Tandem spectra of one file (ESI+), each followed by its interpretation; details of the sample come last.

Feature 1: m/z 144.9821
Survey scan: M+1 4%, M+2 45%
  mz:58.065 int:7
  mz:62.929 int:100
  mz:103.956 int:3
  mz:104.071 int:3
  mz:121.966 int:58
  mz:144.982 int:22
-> Reads as inorganic or metal-containing ion. Eluted at 21.6 min. Energy setting: 53.

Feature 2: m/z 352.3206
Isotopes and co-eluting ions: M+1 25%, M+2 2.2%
  mz:55.055 int:10 C4H7+
  mz:56.050 int:3
  mz:57.058 int:5
  mz:65.039 int:5 C5H5+
  mz:67.054 int:26 C5H7+
  mz:69.070 int:12 C5H9+
  mz:70.065 int:10 C4H8N+
  mz:72.081 int:90 C4H10N+
  mz:79.054 int:5 C6H7+
  mz:81.070 int:20 C6H9+
  mz:90.091 int:21 C4H12NO+
  mz:93.070 int:5 C7H9+
  mz:95.086 int:6 C7H11+
  mz:109.101 int:5 C8H13+
  mz:114.066 int:10
  mz:166.150 int:4
  mz:171.977 int:4
  mz:216.041 int:4
  mz:280.873 int:4
  mz:352.322 int:100 C22H42NO2+ precursor
-> [M+H]+ of C22H41NO2; a weak lead is 2-(dimethylamino)ethyl (9Z,12Z)-octadeca-9,12-dienoate, CCCCCC=CCC=CCCCCCCCC(=O)OCCN(C)C or something close to it. Class: Fatty Acyls. Eluted at 21.6 min. Energy setting: 53.
Ranked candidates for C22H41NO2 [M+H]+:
- 2-(dimethylamino)ethyl (9Z,12Z)-octadeca-9,12-dienoate, CCCCCC=CCC=CCCCCCCCC(=O)OCCN(C)C, p=55%
- N-(1-hydroxybutan-2-yl)octadeca-9,12-dienamide, CCCCCC=CCC=CCCCCCCCC(=O)NC(CC)CO, p=5%
- not listed, p=40%

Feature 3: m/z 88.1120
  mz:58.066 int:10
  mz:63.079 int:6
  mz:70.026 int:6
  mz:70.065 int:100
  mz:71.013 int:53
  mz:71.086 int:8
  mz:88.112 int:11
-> Ion formula C5H14N+; adduct and structure open. The spectrum may be mixed. Eluted at 21.6 min. Energy setting: 53.

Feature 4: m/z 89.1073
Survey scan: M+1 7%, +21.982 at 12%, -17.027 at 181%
  mz:72.045 int:5
  mz:72.081 int:100 C4H10N+ (loss of NH3)
-> C4H13N2+; most likely C4H12N2 as [M+H]+. No structure assigned. Class: Organonitrogen compounds. Eluted at 21.6 min. Energy setting: 53.
Ranked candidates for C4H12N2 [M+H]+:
- Putrescine, NCCCCN, p=16%
- N-Ethylethylenediamine, CCNCCN, p=4%
- 1,1-Dimethylethylenediamine, CN(C)CCN, p=4%
- 3-aminopropyl(methanidyl)azanium, [CH2-][NH2+]CCCN, p=3%
- not listed, p=73%

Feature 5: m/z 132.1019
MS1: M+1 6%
  mz:69.070 int:8 C5H9+ (loss of CH5NO2)
  mz:86.060 int:3
  mz:86.097 int:100 C5H12N+ (loss of CH2O2)
  mz:90.055 int:5 C3H8NO2+ (loss of C3H6)
  mz:132.102 int:4 C6H14NO2+ precursor
-> [M+H]+ of C6H13NO2; a weak lead is Isoleucine, CCC(C)C(N)C(=O)O or something close to it. Class: Carboxylic acids and derivatives. Eluted at 21.6 min. Energy setting: 53.
Ranked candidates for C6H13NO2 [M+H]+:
- Isoleucine, CCC(C)C(N)C(=O)O, p=34%
- Leucine, CC(C)CC(N)C(=O)O, p=9%
- Norleucine, CCCCC(N)C(=O)O, p=3%
- not listed, p=54%

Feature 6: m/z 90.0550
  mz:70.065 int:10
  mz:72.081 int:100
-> Ion formula C3H8NO2+; adduct and structure open. Some main peaks are unassigned, so the spectrum may be mixed. The spectrum may be mixed. Eluted at 21.6 min. Energy setting: 53.

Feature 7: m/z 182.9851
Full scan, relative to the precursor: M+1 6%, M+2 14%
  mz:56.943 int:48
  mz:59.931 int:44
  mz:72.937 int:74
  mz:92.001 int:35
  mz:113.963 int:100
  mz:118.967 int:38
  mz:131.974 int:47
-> Reads as inorganic or metal-containing ion. Eluted at 21.6 min. Energy setting: 53.

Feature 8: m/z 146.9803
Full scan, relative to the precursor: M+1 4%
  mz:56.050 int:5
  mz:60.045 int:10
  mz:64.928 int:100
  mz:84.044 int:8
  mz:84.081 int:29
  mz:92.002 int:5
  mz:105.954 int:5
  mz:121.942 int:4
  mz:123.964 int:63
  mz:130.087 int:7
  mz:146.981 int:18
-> Reads as inorganic or metal-containing ion. Eluted at 21.6 min. Energy setting: 53.

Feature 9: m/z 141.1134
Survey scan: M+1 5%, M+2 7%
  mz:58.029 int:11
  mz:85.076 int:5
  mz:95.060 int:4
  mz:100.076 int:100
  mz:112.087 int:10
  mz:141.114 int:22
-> Ion formula C6H13N4+; adduct and structure open. Eluted at 21.6 min. Energy setting: 53.

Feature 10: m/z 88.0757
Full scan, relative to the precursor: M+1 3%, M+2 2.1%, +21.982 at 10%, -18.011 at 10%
  mz:70.065 int:28 C4H8N+ (loss of H2O)
  mz:71.013 int:15
  mz:71.086 int:3
  mz:77.993 int:2
  mz:81.098 int:3
  mz:88.076 int:100 C4H10NO+ precursor
-> C4H10NO+; most likely C4H9NO as [M+H]+. No structure assigned. Eluted at 21.7 min. Energy setting: 53.
Ranked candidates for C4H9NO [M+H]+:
- 2-(1-Aziridinyl)ethanol, OCCN1CC1, p=26%
- 3-aminobut-3-en-2-ol, C=C(N)C(C)O, p=6%
- (1-methylaziridin-2-yl)methanol, CN1CC1CO, p=4%
- not listed, p=64%

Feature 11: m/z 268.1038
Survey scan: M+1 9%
  mz:92.002 int:9
  mz:92.025 int:4
  mz:94.041 int:3
  mz:119.035 int:13 C5H3N4+
  mz:136.062 int:100 C5H6N5+ protonated adenine
  mz:137.046 int:8 C5H5N4O+
  mz:268.104 int:16 C10H14N5O4+ precursor
-> [M+H]+ of C10H13N5O4, probably Adenosine, Nc1ncnc2c1ncn2C1OC(CO)C(O)C1O. Class: Purine nucleosides. Eluted at 21.7 min. Energy setting: 53.
Ranked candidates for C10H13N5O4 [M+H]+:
- Adenosine, Nc1ncnc2c1ncn2C1OC(CO)C(O)C1O, p=84%
- not listed, p=16%

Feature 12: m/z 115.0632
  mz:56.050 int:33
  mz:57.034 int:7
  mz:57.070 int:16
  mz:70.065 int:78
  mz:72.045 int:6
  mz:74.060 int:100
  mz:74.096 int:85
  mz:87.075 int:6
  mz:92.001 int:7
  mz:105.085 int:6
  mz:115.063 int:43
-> Low-mass fragments fit 74.060 C3H8NO+, 72.045 C3H6NO+, 70.065 C4H8N+, 57.070 C4H9+, 57.034 C3H5O+, 56.050 C3H6N+. The spectrum may be mixed. Eluted at 21.7 min. Energy setting: 53.

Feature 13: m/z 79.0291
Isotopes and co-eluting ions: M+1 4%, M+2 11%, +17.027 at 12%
  mz:52.019 int:100 C3H2N+ (loss of HCN)
  mz:67.231 int:8
  mz:76.784 int:9
-> C4H3N2+; most likely C4H2N2 as [M+H]+. No structure assigned. A better scan would help confirm this. Eluted at 21.7 min. Energy setting: 53.
Ranked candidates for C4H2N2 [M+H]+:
- fumaronitrile, N#CC=CC#N, p=30%
- not listed, p=70%

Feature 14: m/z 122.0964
  mz:68.024 int:5
  mz:75.076 int:100
  mz:76.047 int:6
  mz:79.054 int:14 C6H7+ (loss of C2H5N)
  mz:80.948 int:5
  mz:85.865 int:6
  mz:85.872 int:7
  mz:92.002 int:8
  mz:95.049 int:7
  mz:96.044 int:8
  mz:103.054 int:10
  mz:105.070 int:92 C8H9+ (loss of NH3)
  mz:119.071 int:5
  mz:122.096 int:33 C8H12N+ precursor
-> Ion formula C8H12N+; adduct and structure open. Class: Benzene and substituted derivatives. A better scan would help confirm this. The spectrum may be mixed. Eluted at 21.7 min. Energy setting: 53.

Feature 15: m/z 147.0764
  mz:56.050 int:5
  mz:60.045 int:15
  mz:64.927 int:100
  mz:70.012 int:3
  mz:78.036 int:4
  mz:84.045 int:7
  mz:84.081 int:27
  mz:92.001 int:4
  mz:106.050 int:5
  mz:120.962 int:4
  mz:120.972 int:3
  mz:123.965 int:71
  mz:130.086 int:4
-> Ion formula C5H11N2O3+; adduct and structure open. Some main peaks are unassigned, so the spectrum may be mixed. The spectrum may be mixed. Eluted at 21.7 min. Energy setting: 53.

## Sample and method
Sample origin: Mus musculus
MS platform: Thermo Q Exactive Orbitrap
Study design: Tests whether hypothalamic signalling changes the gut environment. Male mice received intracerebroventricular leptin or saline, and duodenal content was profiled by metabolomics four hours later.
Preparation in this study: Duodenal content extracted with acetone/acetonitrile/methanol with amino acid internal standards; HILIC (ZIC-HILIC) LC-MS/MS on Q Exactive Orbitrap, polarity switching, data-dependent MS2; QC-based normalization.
This injection: material: duodenum intestinal content; time: 4 h after injection; treatment: vehicle (saline); treatment group: Vehicle
Project: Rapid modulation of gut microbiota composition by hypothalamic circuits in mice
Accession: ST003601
